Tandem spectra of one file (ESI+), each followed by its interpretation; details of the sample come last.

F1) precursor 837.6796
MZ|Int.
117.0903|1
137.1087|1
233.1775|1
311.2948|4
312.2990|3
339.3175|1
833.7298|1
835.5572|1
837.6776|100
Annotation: Ion formula probably C48H94NaO9+. Another ion of the same compound would help confirm this. Eluted at 602 s.

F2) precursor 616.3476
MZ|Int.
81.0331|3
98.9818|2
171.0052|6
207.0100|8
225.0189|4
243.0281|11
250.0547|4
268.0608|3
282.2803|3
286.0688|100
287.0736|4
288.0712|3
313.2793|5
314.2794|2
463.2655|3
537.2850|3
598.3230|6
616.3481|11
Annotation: Likely formula C27H54NO12P ([M+H]+, ion C27H55NO12P+). Likely class: Glycerophospholipids. Confidence 0.76. Eluted at 603 s.
Peak assignments: m/z 171.0052 C3H8O6P+ | m/z 243.0281 C13H7O5+ | m/z 616.3481 C27H55NO12P+ precursor

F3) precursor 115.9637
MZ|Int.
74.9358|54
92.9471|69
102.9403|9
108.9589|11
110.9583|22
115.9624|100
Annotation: Reads as inorganic or metal-containing ion. Confidence 0.80. Eluted at 614 s.

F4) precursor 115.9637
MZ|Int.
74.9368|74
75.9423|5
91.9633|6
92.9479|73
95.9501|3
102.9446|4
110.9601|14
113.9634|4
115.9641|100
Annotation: Reads as inorganic or metal-containing ion. Confidence 0.80. Eluted at 615 s.

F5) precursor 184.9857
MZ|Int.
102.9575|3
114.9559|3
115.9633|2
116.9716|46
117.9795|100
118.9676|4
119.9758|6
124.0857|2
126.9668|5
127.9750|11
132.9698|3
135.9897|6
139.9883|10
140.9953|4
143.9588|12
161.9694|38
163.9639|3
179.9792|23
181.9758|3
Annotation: Reads as inorganic or metal-containing ion. Confidence 0.80. Eluted at 616 s.

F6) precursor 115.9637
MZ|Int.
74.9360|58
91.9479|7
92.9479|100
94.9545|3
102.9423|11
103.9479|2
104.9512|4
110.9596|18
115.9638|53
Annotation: Reads as inorganic or metal-containing ion. Confidence 0.80. Eluted at 616 s.

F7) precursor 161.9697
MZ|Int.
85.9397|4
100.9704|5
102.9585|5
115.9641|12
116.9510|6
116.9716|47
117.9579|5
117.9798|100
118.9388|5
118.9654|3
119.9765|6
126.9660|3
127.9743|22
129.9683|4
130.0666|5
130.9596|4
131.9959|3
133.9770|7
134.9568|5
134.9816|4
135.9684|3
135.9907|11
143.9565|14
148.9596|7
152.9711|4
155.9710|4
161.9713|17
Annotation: Reads as inorganic or metal-containing ion. Confidence 0.80. Eluted at 616 s.

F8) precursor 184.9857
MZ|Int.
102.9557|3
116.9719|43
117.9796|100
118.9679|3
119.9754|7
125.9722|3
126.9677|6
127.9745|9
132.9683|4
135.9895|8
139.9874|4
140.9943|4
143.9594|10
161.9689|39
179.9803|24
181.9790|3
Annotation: Reads as inorganic or metal-containing ion. Confidence 0.80. Eluted at 617 s.

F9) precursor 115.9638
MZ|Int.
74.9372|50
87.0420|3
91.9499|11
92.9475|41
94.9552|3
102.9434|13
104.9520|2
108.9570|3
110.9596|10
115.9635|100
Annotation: Reads as inorganic or metal-containing ion. Confidence 0.80. Eluted at 617 s.

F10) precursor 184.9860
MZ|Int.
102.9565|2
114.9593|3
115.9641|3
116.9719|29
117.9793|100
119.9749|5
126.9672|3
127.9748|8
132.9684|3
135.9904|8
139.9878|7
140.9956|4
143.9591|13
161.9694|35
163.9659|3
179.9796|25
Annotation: Reads as inorganic or metal-containing ion. Confidence 0.80. Eluted at 617 s.

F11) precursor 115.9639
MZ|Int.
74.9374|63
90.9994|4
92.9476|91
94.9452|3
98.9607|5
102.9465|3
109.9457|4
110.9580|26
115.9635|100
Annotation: Reads as inorganic or metal-containing ion. Confidence 0.80. Eluted at 618 s.

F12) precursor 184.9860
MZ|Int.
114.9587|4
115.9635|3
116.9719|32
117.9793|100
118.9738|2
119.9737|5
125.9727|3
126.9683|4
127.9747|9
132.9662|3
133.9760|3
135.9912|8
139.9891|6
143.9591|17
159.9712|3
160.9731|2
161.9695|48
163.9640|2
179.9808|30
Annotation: Reads as inorganic or metal-containing ion. Confidence 0.80. Eluted at 618 s.

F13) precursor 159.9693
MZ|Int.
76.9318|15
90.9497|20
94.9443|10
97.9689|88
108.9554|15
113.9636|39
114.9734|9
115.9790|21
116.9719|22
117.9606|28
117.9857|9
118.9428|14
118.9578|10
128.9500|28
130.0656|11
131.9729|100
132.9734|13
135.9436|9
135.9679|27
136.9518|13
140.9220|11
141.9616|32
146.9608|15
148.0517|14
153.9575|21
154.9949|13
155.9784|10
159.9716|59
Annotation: Reads as inorganic or metal-containing ion. Confidence 0.80. Eluted at 619 s.

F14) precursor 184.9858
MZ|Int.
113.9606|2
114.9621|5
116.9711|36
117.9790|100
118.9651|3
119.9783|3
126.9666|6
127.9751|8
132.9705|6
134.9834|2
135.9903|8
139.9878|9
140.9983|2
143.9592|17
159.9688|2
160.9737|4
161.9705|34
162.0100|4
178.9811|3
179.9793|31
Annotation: Reads as inorganic or metal-containing ion. Confidence 0.80. Eluted at 619 s.

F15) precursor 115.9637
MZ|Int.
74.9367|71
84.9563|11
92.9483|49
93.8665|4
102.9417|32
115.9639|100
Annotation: Reads as inorganic or metal-containing ion. This scan alone may not settle the call. Confidence 0.78. Eluted at 619 s.

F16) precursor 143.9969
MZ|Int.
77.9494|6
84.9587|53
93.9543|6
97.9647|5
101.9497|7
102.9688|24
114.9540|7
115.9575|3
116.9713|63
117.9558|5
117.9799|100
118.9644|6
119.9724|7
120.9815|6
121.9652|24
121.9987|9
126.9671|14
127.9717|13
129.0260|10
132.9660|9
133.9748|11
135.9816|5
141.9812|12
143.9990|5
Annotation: Reads as inorganic or metal-containing ion. Confidence 0.80. Eluted at 620 s.

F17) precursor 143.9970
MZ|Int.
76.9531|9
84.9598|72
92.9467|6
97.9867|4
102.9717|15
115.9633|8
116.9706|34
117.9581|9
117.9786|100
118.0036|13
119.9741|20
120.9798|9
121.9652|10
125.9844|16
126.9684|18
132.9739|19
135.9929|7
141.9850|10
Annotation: Reads as inorganic or metal-containing ion. Confidence 0.80. Eluted at 620 s.

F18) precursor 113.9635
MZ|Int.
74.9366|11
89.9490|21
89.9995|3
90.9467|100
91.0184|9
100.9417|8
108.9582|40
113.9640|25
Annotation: Reads as inorganic or metal-containing ion. Confidence 0.80. Eluted at 621 s.

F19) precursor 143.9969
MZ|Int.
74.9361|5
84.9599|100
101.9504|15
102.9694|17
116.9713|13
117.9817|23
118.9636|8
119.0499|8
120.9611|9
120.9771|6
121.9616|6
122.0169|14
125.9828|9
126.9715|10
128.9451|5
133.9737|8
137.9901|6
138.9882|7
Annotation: Reads as inorganic or metal-containing ion. This scan alone may not settle the call. Confidence 0.78. Eluted at 622 s.

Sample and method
Species: Homo sapiens
Instrument: maXis
Study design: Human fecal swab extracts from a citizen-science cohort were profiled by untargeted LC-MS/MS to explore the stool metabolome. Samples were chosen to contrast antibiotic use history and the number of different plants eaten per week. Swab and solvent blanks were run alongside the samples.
Material: feces (swab extract)
Extract: 90% ethanol
Data set: AMG 500 09202016
